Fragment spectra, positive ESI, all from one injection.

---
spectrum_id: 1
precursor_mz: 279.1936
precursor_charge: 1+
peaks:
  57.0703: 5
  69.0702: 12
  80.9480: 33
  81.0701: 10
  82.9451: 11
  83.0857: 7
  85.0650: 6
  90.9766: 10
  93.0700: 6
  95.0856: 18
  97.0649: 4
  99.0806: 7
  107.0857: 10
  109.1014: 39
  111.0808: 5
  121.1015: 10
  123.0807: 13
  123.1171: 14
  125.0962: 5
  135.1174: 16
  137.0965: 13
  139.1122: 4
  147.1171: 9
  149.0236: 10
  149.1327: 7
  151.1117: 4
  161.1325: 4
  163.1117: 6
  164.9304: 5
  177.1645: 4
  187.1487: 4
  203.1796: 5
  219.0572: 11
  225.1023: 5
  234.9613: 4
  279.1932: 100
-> Ion C15H28NaO3+, likely [M+Na]+ of C15H28O3; structure open. Another ion of the same compound would help confirm this. Observed at 4.8 min.
Peak assignments: 57.0703: C4H9+; 69.0702: C5H9+; 81.0701: C6H9+; 83.0857: C6H11+; 85.0650: C5H9O+; 93.0700: C7H9+; 95.0856: C7H11+; 97.0649: C6H9O+; 99.0806: C6H11O+; 107.0857: C8H11+; 109.1014: C8H13+; 111.0808: C7H11O+; 123.1171: C9H15+; 125.0962: C8H13O+; 135.1174: C10H15+; 137.0965: C9H13O+; 139.1122: C9H15O+; 147.1171: C11H15+; 149.1327: C11H17+; 151.1117: C10H15O+; 161.1325: C12H17+; 177.1645: C13H21+; 187.1487: C14H19+; 203.1796: C15H23+; 279.1932: C15H28NaO3+ precursor

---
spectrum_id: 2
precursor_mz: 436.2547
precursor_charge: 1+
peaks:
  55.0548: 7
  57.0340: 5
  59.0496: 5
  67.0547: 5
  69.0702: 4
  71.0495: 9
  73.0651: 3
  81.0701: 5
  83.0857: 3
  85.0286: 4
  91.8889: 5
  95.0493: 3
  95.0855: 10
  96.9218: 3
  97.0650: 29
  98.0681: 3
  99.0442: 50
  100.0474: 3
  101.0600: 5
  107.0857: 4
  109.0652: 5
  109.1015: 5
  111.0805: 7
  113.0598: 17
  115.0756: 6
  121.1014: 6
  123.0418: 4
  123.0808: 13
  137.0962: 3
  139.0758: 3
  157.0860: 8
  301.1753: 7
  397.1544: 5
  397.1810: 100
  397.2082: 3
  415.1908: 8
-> Ion C20H38NO9+, likely [M+NH4]+ of C20H34O9; structure open. Observed at 4.9 min.
Peak assignments: 55.0548: C4H7+; 57.0340: C3H5O+; 59.0496: C3H7O+; 67.0547: C5H7+; 69.0702: C5H9+; 71.0495: C4H7O+; 81.0701: C6H9+; 85.0286: C4H5O2+; 95.0855: C7H11+; 97.0650: C6H9O+; 99.0442: C5H7O2+; 101.0600: C5H9O2+; 109.0652: C7H9O+; 109.1015: C8H13+; 111.0805: C7H11O+; 113.0598: C6H9O2+; 115.0756: C6H11O2+; 157.0860: C8H13O3+

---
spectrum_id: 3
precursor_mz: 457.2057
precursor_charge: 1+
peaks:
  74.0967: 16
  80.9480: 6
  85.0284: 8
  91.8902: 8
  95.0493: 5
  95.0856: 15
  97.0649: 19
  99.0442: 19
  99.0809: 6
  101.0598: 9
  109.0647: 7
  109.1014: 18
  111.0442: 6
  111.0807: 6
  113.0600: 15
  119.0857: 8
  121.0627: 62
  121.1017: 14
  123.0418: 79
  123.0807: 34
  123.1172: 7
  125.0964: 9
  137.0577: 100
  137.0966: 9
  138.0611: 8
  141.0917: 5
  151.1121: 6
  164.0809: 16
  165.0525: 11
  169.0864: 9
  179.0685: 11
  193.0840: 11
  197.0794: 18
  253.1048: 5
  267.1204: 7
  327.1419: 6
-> Small ions: 169.0864 C9H13O3+, 151.1121 C10H15O+, 141.0917 C8H13O2+, 137.0966 C9H13O+, 125.0964 C8H13O+, 123.1172 C9H15+, 119.0857 C9H11+, 113.0600 C6H9O2+, 111.0807 C7H11O+, 111.0442 C6H7O2+, 109.1014 C8H13+, 109.0647 C7H9O+, 101.0598 C5H9O2+, 99.0809 C6H11O+, 99.0442 C5H7O2+, 97.0649 C6H9O+, 95.0856 C7H11+, 95.0493 C6H7O+, 85.0284 C4H5O2+, 74.0967 C4H12N+. No confident formula. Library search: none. Observed at 4.8 min.

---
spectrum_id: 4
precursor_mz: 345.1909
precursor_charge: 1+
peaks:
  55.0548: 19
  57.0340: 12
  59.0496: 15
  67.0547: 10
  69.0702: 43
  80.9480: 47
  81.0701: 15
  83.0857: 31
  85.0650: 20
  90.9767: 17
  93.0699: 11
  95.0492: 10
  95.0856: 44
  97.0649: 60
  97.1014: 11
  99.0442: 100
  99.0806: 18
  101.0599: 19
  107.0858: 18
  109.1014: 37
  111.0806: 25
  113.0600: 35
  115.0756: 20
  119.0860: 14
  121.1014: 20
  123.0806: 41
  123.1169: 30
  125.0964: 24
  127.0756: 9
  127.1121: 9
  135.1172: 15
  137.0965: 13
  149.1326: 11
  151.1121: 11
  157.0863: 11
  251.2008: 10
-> Tentative composition C17H29O7+. Observed at 4.8 min.
Peak assignments: 55.0548: C4H7+; 57.0340: C3H5O+; 59.0496: C3H7O+; 67.0547: C5H7+; 69.0702: C5H9+; 81.0701: C6H9+; 83.0857: C6H11+; 85.0650: C5H9O+; 93.0699: C7H9+; 95.0492: C6H7O+; 95.0856: C7H11+; 97.0649: C6H9O+; 97.1014: C7H13+; 99.0442: C5H7O2+; 99.0806: C6H11O+; 101.0599: C5H9O2+; 107.0858: C8H11+; 109.1014: C8H13+; 111.0806: C7H11O+; 113.0600: C6H9O2+; 115.0756: C6H11O2+; 119.0860: C9H11+; 123.1169: C9H15+; 125.0964: C8H13O+; 127.0756: C7H11O2+; 127.1121: C8H15O+; 135.1172: C10H15+; 137.0965: C9H13O+; 149.1326: C11H17+; 151.1121: C10H15O+; 157.0863: C8H13O3+

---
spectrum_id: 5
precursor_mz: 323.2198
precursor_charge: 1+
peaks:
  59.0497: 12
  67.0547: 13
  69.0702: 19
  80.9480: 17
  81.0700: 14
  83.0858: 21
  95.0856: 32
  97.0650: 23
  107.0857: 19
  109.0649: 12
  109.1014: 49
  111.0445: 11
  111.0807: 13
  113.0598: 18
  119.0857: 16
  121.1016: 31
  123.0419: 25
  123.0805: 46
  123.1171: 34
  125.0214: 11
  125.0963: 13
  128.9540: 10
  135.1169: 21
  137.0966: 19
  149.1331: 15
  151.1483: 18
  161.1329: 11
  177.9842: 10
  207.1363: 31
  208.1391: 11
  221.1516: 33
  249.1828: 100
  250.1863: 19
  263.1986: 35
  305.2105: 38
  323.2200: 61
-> Ion C17H32NaO4+, likely [M+Na]+ of C17H32O4; structure open. Another ion of the same compound would help confirm this. Observed at 4.9 min.
Peak assignments: 59.0497: C3H7O+; 67.0547: C5H7+; 69.0702: C5H9+; 81.0700: C6H9+; 83.0858: C6H11+; 95.0856: C7H11+; 97.0650: C6H9O+; 107.0857: C8H11+; 109.0649: C7H9O+; 109.1014: C8H13+; 111.0445: C6H7O2+; 111.0807: C7H11O+; 113.0598: C6H9O2+; 119.0857: C9H11+; 123.0419: C5H8NaO2+; 123.1171: C9H15+; 125.0214: C4H6NaO3+; 125.0963: C8H13O+; 135.1169: C10H15+; 137.0966: C9H13O+; 149.1331: C11H17+; 151.1483: C11H19+; 161.1329: C12H17+; 207.1363: C11H20NaO2+; 221.1516: C12H22NaO2+; 249.1828: C14H26NaO2+; 263.1986: C15H28NaO2+; 323.2200: C17H32NaO4+ precursor

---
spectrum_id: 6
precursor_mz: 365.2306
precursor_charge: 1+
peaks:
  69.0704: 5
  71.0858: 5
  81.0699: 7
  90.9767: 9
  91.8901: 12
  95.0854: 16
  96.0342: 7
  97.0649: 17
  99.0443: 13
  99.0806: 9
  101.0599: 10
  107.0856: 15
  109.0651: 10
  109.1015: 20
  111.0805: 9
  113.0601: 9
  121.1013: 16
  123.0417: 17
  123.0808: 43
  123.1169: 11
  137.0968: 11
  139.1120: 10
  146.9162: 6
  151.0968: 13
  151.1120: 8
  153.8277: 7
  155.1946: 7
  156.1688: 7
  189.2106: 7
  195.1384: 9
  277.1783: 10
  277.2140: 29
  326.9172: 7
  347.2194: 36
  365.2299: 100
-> Tentative composition C19H34NaO5+. Observed at 4.8 min.
Peak assignments: 69.0704: C5H9+; 71.0858: C5H11+; 81.0699: C6H9+; 95.0854: C7H11+; 97.0649: C6H9O+; 99.0443: C5H7O2+; 99.0806: C6H11O+; 101.0599: C5H9O2+; 107.0856: C8H11+; 109.0651: C7H9O+; 109.1015: C8H13+; 111.0805: C7H11O+; 113.0601: C6H9O2+; 123.0417: C5H8NaO2+; 123.1169: C9H15+; 137.0968: C9H13O+; 139.1120: C9H15O+; 151.0968: C6H15O4+; 151.1120: C10H15O+; 195.1384: C12H19O2+; 277.1783: C15H26NaO3+; 277.2140: C16H30NaO2+; 347.2194: C19H32NaO4+; 365.2299: C19H34NaO5+ precursor
Candidates for C19H34O5 [M+Na]+, with the chance of each: CCC1OC(=O)CC(O)C(C)C(O)C(C)CCC(=O)C(C)CC1C, p=0.11; CC1CCCOC(=O)CC(O)C(C)C(=O)C(C)C(O)C(C)CCC1, p=0.03; CC1CCCC(O)CCCOC(=O)CC(O)C(C)(C)C(=O)C(C)C1, p=0.03; not listed, p=0.83

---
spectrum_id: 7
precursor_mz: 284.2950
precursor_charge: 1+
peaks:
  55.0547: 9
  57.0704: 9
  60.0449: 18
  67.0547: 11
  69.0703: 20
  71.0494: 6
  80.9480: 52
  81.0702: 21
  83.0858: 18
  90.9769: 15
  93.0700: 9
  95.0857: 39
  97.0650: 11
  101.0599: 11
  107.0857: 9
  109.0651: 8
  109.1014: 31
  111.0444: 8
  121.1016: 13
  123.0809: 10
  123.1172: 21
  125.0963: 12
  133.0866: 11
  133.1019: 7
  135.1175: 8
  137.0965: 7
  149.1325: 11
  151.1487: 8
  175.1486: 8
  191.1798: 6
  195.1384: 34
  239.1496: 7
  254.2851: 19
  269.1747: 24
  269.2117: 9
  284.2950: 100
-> Ion formula C18H38NO+; adduct and structure open. Observed at 4.9 min.
Peak assignments: 55.0547: C4H7+; 57.0704: C4H9+; 60.0449: C2H6NO+; 67.0547: C5H7+; 69.0703: C5H9+; 71.0494: C4H7O+; 81.0702: C6H9+; 83.0858: C6H11+; 93.0700: C7H9+; 95.0857: C7H11+; 97.0650: C6H9O+; 107.0857: C8H11+; 109.1014: C8H13+; 123.1172: C9H15+; 125.0963: C8H13O+; 135.1175: C10H15+; 149.1325: C11H17+; 151.1487: C11H19+; 254.2851: C17H36N+; 284.2950: C18H38NO+ precursor

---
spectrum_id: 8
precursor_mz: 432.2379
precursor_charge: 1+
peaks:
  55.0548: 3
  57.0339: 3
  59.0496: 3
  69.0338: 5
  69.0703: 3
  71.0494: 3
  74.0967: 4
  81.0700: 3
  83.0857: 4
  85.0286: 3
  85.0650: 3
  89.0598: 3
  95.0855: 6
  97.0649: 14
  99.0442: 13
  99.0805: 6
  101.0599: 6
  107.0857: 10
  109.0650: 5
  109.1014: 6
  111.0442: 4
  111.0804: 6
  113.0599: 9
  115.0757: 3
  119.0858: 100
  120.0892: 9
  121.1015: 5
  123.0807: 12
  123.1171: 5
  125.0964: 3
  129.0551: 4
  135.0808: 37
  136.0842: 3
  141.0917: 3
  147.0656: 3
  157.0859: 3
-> Tentative composition C24H34NO6+. Another ion of the same compound would help confirm this. Observed at 4.8 min.
Peak assignments: 69.0338: C4H5O+; 95.0855: C7H11+; 97.0649: C6H9O+; 99.0442: C5H7O2+; 99.0805: C6H11O+; 101.0599: C5H9O2+; 107.0857: C8H11+; 109.0650: C7H9O+; 109.1014: C8H13+; 111.0804: C7H11O+; 113.0599: C6H9O2+; 119.0858: C9H11+; 123.1171: C9H15+; 135.0808: C9H11O+

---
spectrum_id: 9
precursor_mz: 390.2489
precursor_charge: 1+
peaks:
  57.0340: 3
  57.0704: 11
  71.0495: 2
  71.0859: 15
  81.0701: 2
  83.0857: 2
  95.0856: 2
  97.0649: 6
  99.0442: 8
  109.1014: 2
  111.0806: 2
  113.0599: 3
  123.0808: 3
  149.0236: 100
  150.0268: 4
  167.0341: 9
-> Tentative composition C19H36NO7+. This spectrum alone may not be enough to confirm it. Observed at 4.8 min.
Peak assignments: 57.0704: C4H9+; 71.0859: C5H11+; 97.0649: C6H9O+; 99.0442: C5H7O2+; 149.0236: C8H5O3+; 167.0341: C8H7O4+

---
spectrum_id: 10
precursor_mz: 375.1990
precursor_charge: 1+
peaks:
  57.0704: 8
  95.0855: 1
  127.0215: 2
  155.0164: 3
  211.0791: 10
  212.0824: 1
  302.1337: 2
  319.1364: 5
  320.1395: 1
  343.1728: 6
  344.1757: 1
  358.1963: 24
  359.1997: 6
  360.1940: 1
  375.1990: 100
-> Ion C22H31O3S+, likely [M+H]+ of C22H30O3S; structure open. Likely class: Benzene and substituted derivatives. Observed at 4.8 min.
Peak assignments: 57.0704: C4H9+; 127.0215: C6H7OS+; 155.0164: C7H7O2S+; 211.0791: C11H15O2S+; 319.1364: C18H23O3S+; 343.1728: C21H27O2S+; 358.1963: C22H30O2S+•; 375.1990: C22H31O3S+ precursor
Candidates for C22H30O3S [M+H]+, with the chance of each: Cc1cc(O)c(C(C)(C)C)cc1S(=O)c1cc(C(C)(C)C)c(O)cc1C, p=0.36; Cc1cc(S(=O)c2cc(C)c(O)c(C(C)(C)C)c2)cc(C(C)(C)C)c1O, p=0.18; not listed, p=0.46

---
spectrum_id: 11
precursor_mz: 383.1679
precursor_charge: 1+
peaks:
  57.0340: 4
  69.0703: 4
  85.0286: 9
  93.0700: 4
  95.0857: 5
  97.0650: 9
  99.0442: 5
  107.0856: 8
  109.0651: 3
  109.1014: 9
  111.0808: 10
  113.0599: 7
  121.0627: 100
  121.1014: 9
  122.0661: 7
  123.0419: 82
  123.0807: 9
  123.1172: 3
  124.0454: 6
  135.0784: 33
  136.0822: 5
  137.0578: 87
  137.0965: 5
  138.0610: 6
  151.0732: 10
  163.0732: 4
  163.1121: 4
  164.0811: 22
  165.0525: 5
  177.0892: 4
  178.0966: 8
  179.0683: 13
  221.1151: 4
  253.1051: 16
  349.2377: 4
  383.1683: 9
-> Ion C17H28NaO8+, likely [M+Na]+ of C17H28O8; structure open. Observed at 4.9 min.
Peak assignments: 69.0703: C5H9+; 85.0286: C4H5O2+; 93.0700: C7H9+; 95.0857: C7H11+; 97.0650: C6H9O+; 99.0442: C5H7O2+; 107.0856: C8H11+; 109.1014: C8H13+; 111.0808: C7H11O+; 113.0599: C6H9O2+; 121.0627: C6H10NaO+; 123.0419: C5H8NaO2+; 135.0784: C7H12NaO+; 137.0578: C6H10NaO2+; 137.0965: C9H13O+; 151.0732: C7H12NaO2+; 163.0732: C8H12NaO2+; 165.0525: C7H10NaO3+; 179.0683: C8H12NaO3+; 221.1151: C11H18NaO3+; 253.1051: C11H18NaO5+; 383.1683: C17H28NaO8+ precursor

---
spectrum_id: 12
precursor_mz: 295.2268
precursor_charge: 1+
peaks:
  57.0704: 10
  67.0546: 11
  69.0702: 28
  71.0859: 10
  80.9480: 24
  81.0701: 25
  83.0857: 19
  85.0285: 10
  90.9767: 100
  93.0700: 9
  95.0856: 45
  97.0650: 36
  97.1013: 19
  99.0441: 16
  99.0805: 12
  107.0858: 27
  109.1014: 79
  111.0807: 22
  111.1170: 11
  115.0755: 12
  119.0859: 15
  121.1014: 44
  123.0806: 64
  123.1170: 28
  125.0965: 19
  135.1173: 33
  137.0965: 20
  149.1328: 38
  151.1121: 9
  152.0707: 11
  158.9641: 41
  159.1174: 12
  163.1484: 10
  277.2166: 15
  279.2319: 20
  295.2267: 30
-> Ion formula C18H31O3+; adduct and structure open. Observed at 4.8 min.
Peak assignments: 57.0704: C4H9+; 67.0546: C5H7+; 69.0702: C5H9+; 71.0859: C5H11+; 81.0701: C6H9+; 83.0857: C6H11+; 85.0285: C4H5O2+; 93.0700: C7H9+; 95.0856: C7H11+; 97.0650: C6H9O+; 97.1013: C7H13+; 99.0441: C5H7O2+; 99.0805: C6H11O+; 107.0858: C8H11+; 109.1014: C8H13+; 111.0807: C7H11O+; 111.1170: C8H15+; 115.0755: C6H11O2+; 119.0859: C9H11+; 123.1170: C9H15+; 125.0965: C8H13O+; 135.1173: C10H15+; 137.0965: C9H13O+; 149.1328: C11H17+; 151.1121: C10H15O+; 159.1174: C12H15+; 163.1484: C12H19+; 277.2166: C18H29O2+; 295.2267: C18H31O3+ precursor

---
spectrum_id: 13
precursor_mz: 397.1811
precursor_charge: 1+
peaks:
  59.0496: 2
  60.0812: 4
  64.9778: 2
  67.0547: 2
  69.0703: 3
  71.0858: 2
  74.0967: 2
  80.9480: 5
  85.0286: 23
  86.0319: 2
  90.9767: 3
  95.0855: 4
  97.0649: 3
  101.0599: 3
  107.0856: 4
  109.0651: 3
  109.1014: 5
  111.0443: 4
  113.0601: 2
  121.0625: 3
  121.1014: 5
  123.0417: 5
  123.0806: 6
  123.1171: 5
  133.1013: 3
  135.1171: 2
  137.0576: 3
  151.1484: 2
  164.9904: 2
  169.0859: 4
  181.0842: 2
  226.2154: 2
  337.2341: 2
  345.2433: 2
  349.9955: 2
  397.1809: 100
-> Small ions: 151.1484 C11H19+, 135.1171 C10H15+, 133.1013 C10H13+, 123.1171 C9H15+, 113.0601 C6H9O2+, 111.0443 C6H7O2+, 109.1014 C8H13+, 109.0651 C7H9O+, 107.0856 C8H11+, 101.0599 C5H9O2+, 97.0649 C6H9O+, 95.0855 C7H11+, 85.0286 C4H5O2+, 74.0967 C4H12N+, 71.0858 C5H11+, 69.0703 C5H9+, 67.0547 C5H7+, 60.0812 C3H10N+, 59.0496 C3H7O+. No confident formula. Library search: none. Observed at 4.8 min.

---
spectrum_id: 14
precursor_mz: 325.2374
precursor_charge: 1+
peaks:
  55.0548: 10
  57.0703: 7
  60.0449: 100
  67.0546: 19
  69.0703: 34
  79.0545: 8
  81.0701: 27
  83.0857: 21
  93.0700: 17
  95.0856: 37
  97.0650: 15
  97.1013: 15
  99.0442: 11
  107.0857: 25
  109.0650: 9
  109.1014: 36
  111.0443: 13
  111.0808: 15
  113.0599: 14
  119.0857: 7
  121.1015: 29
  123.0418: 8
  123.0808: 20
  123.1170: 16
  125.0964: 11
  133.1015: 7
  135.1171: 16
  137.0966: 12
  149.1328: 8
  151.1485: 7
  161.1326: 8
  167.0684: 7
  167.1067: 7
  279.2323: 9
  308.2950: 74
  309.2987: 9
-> Tentative composition C19H33O4+. Observed at 4.8 min.
Peak assignments: 55.0548: C4H7+; 57.0703: C4H9+; 67.0546: C5H7+; 69.0703: C5H9+; 79.0545: C6H7+; 81.0701: C6H9+; 83.0857: C6H11+; 93.0700: C7H9+; 95.0856: C7H11+; 97.0650: C6H9O+; 97.1013: C7H13+; 99.0442: C5H7O2+; 107.0857: C8H11+; 109.0650: C7H9O+; 109.1014: C8H13+; 111.0443: C6H7O2+; 111.0808: C7H11O+; 113.0599: C6H9O2+; 119.0857: C9H11+; 123.1170: C9H15+; 125.0964: C8H13O+; 133.1015: C10H13+; 135.1171: C10H15+; 137.0966: C9H13O+; 149.1328: C11H17+; 151.1485: C11H19+; 161.1326: C12H17+; 167.1067: C10H15O2+; 279.2323: C18H31O2+

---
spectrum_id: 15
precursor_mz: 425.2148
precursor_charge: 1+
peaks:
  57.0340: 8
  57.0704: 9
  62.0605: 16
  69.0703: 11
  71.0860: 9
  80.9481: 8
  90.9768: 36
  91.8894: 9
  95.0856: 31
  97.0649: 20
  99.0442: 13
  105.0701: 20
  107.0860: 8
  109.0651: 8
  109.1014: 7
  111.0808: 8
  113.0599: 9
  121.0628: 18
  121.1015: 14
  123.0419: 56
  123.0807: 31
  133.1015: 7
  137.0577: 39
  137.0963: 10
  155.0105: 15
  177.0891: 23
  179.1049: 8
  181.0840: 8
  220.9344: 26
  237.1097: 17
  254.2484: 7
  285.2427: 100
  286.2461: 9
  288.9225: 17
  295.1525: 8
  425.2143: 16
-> Ion C20H34NaO8+, likely [M+Na]+ of C20H34O8; structure open. Observed at 4.7 min.
Peak assignments: 57.0340: C3H5O+; 57.0704: C4H9+; 69.0703: C5H9+; 71.0860: C5H11+; 95.0856: C7H11+; 97.0649: C6H9O+; 99.0442: C5H7O2+; 105.0701: C8H9+; 107.0860: C8H11+; 109.0651: C7H9O+; 109.1014: C8H13+; 111.0808: C7H11O+; 113.0599: C6H9O2+; 121.0628: C6H10NaO+; 123.0419: C5H8NaO2+; 133.1015: C10H13+; 137.0577: C6H10NaO2+; 137.0963: C9H13O+; 177.0891: C9H14NaO2+; 179.1049: C9H16NaO2+; 181.0840: C8H14NaO3+; 237.1097: C11H18NaO4+; 285.2427: C17H33O3+; 295.1525: C14H24NaO5+; 425.2143: C20H34NaO8+ precursor

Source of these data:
Species: Mus musculus
Mass spectrometer: Q Exactive
Sample metadata: treatment: mono-colonized with Parabacteroides goldsteinii; material: feces
Dataset: Mono-Colonized GF Reporter Mice
Keywords: Germ-free, Mouse
